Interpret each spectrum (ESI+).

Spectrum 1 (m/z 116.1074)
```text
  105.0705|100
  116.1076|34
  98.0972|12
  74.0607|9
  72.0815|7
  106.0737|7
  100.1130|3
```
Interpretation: The ion is C6H14NO+. Some main peaks are unassigned, so the spectrum may be mixed.

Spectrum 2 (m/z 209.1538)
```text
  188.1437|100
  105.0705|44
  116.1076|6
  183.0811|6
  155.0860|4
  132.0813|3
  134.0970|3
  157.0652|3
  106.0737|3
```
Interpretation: Small ions: 105.0705 C8H9+.

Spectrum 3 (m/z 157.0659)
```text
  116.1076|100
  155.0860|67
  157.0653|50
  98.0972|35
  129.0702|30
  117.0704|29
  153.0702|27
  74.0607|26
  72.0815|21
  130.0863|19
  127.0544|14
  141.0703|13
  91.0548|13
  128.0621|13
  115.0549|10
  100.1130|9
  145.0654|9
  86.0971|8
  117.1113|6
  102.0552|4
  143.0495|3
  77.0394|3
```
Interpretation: Losses from the precursor: CO to 129.0702, CH2O to 127.0544. Small ions: 141.0703 C11H9+, 129.0702 C10H9+, 127.0544 C10H7+, 117.0704 C9H9+, 115.0549 C9H7+, 91.0548 C7H7+.
